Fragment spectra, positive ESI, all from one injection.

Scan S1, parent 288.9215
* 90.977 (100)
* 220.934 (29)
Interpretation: Likely inorganic or metal-containing ion. Retention time: 4.5 min.

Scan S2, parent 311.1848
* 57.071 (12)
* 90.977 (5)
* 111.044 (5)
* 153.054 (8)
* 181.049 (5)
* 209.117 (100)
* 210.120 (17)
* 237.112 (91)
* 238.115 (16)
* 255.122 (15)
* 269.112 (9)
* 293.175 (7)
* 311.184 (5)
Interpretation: C17H27O5+; most likely C17H26O5 as [M+H]+. No structure assigned. Retention time: 4.5 min.
Peaks:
  m/z 311.184 C17H27O5+ precursor
  m/z 293.175 C17H25O4+ (H2O lost)
  m/z 255.122 C13H19O5+ (C4H8 lost)
  m/z 237.112 C13H17O4+ (C4H10O lost)
  m/z 209.117 C12H17O3+ (C5H10O2 lost)
  m/z 181.049 C9H9O4+ (C8H18O lost)
  m/z 153.054 C8H9O3+ (C9H18O2 lost)
  m/z 111.044 C6H7O2+
  m/z 57.071 C4H9+

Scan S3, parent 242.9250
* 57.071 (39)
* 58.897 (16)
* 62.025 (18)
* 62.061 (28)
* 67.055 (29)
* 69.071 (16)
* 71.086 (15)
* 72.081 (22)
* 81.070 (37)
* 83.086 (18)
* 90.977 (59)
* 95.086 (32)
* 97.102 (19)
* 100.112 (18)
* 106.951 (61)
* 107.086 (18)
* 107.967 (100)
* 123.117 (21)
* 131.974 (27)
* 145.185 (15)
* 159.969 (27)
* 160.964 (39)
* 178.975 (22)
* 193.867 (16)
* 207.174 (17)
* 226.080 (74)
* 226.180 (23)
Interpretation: Likely inorganic or metal-containing ion. A better scan would help confirm this. Retention time: 4.5 min.

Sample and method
Organism: Homo sapiens
Mass spectrometer: Q Exactive
Material: blood plasma
Title: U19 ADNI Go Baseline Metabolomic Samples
